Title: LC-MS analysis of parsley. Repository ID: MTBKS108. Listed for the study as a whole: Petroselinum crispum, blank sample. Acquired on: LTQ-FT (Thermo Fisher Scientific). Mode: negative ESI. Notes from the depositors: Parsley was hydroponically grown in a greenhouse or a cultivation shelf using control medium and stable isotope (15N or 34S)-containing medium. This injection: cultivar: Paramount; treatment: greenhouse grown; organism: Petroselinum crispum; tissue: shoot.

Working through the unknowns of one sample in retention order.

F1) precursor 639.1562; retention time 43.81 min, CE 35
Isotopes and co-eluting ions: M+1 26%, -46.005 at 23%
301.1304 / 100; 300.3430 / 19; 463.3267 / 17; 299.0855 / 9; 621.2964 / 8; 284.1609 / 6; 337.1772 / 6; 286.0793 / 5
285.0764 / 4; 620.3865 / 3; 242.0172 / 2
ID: Best ion formula, uncertain: C28H31O17-.

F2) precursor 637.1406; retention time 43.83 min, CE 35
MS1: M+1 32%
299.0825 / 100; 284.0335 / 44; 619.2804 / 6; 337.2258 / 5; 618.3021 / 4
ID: Ranked ion formulas (unconfirmed): C20H35N2O17P2- (score 0.20, explains 75%).

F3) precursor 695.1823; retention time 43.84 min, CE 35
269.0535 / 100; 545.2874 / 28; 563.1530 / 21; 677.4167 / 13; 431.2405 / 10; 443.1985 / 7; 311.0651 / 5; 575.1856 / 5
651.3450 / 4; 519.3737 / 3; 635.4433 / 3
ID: Best ion formula, uncertain: C31H35O18-. Another ion of the same compound would help confirm this. The spectrum may be mixed.

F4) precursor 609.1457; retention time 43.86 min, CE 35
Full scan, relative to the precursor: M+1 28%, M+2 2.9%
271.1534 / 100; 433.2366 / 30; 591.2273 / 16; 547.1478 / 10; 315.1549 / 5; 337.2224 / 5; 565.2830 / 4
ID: Composition C27H29O16-; not identified further. A better scan would help confirm this.

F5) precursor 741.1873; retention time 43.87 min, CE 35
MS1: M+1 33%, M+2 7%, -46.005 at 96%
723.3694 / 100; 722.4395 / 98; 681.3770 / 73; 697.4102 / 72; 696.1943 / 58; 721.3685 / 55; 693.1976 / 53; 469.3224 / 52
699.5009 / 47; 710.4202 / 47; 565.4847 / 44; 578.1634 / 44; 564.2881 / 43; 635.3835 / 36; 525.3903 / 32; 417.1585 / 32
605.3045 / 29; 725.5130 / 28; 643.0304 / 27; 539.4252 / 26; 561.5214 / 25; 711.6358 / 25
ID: Best ion formula, uncertain: C32H37O20-. Some main peaks are unassigned, so the spectrum may be mixed.

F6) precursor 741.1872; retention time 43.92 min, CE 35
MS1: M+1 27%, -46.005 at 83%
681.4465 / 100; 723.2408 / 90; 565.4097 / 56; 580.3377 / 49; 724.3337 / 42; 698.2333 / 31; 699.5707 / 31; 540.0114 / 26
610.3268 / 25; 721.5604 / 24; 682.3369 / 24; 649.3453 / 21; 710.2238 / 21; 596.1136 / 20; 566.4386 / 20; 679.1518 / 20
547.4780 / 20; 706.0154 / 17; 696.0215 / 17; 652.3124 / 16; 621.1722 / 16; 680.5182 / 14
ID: Best ion formula, uncertain: C32H37O20-. Some main peaks are unassigned, so the spectrum may be mixed.

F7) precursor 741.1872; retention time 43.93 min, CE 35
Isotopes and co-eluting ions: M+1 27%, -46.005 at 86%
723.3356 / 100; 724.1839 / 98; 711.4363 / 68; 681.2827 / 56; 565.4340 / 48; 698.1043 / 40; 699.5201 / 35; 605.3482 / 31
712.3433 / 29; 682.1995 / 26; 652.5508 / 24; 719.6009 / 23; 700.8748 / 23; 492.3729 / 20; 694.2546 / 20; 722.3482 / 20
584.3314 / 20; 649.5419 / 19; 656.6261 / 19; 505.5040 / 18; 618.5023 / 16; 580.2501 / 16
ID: Best ion formula, uncertain: C32H37O20-. Some main peaks are unassigned, so the spectrum may be mixed.

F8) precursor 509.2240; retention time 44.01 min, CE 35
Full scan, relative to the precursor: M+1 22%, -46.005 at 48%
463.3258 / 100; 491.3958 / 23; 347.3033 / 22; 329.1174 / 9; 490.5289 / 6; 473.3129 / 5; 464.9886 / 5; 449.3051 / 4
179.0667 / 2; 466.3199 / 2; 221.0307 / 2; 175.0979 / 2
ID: Best ion formula, uncertain: C22H37O13-. A better scan would help confirm this. Some main peaks are unassigned, so the spectrum may be mixed.

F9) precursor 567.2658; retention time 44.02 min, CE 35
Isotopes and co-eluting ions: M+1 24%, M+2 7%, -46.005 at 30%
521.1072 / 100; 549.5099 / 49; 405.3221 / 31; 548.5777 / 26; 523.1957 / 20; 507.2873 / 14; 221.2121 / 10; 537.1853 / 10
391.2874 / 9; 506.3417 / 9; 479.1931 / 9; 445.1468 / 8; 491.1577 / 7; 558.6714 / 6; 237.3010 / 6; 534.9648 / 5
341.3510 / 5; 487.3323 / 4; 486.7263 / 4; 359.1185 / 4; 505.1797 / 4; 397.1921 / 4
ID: Best ion formula, uncertain: C25H43O14-. A better scan would help confirm this. Some main peaks are unassigned, so the spectrum may be mixed.

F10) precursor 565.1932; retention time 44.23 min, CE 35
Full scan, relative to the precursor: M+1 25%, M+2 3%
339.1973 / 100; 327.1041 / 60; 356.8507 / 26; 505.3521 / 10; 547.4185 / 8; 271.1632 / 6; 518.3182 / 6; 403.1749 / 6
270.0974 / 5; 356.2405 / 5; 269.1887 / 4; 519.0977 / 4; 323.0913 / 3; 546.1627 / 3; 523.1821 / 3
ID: Best ion formula, uncertain: C27H33O13-.

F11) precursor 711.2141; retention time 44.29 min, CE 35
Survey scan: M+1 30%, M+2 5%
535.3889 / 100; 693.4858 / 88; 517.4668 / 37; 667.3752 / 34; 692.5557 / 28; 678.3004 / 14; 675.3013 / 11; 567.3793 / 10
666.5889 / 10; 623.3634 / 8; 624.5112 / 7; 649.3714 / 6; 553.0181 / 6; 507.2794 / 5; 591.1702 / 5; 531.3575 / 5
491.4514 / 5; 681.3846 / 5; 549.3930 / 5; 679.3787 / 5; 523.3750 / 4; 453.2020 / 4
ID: Best ion formula, uncertain: C32H39O18-. Some main peaks are unassigned, so the spectrum may be mixed.

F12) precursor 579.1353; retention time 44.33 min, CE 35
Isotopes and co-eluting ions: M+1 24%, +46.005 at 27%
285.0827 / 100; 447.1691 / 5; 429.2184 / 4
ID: Best ion formula, uncertain: C26H27O15-.

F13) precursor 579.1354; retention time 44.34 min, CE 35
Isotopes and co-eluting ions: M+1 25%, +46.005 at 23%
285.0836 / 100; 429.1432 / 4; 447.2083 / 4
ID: Best ion formula, uncertain: C26H27O15-. A better scan would help confirm this.

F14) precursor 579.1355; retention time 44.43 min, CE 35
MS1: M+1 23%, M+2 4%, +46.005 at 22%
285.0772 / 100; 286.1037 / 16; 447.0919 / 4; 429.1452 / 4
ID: Best ion formula, uncertain: C26H27O15-.

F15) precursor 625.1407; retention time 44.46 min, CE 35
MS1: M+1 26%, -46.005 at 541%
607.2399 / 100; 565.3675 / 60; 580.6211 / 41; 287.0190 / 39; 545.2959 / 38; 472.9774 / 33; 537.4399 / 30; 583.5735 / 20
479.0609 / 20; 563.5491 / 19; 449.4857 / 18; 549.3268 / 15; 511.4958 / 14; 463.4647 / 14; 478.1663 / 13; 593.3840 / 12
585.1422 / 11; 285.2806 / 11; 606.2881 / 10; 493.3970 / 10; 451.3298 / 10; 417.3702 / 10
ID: Best ion formula, uncertain: C27H29O17-. Some main peaks are unassigned, so the spectrum may be mixed.

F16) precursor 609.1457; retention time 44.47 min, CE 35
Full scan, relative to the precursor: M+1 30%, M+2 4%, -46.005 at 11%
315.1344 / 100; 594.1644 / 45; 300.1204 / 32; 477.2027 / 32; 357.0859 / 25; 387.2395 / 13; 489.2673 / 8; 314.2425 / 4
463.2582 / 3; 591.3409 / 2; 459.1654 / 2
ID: Best ion formula, uncertain: C27H29O16-. A better scan would help confirm this. Some main peaks are unassigned, so the spectrum may be mixed.

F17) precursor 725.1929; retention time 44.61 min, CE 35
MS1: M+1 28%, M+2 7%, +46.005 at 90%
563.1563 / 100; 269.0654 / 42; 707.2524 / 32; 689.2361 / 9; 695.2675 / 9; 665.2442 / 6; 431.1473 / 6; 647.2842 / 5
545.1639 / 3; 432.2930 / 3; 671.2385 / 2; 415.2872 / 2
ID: Best ion formula, uncertain: C32H37O19-. Another ion of the same compound would help confirm this.

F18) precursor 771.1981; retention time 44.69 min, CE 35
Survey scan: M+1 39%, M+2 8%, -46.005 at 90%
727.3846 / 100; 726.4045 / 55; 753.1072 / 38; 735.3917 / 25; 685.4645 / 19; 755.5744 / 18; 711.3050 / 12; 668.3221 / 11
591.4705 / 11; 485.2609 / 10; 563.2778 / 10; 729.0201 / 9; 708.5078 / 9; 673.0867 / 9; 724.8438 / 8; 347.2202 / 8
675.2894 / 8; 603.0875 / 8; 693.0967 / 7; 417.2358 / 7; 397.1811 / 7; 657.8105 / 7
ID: Best ion formula, uncertain: C33H39O21-. Some main peaks are unassigned, so the spectrum may be mixed.

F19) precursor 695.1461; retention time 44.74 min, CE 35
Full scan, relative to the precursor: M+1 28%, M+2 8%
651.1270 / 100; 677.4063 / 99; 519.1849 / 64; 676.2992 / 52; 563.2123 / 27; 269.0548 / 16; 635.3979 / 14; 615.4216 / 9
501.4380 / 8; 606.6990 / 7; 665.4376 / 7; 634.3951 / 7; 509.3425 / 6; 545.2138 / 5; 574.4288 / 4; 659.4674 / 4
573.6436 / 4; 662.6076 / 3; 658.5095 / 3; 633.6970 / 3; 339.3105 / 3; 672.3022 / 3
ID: Best ion formula, uncertain: C30H31O19-. Some main peaks are unassigned, so the spectrum may be mixed.

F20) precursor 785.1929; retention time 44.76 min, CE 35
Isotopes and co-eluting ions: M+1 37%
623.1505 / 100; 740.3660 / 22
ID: Composition C37H37O19-; not identified further. A better scan would help confirm this.

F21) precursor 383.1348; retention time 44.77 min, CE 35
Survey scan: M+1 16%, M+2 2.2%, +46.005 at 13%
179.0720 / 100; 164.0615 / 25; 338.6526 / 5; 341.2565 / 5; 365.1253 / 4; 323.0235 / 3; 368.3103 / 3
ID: Best ion formula, uncertain: C18H23O9-.

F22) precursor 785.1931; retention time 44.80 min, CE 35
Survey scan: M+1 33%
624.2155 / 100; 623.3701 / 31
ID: Composition C37H37O19-; not identified further. A better scan would help confirm this.
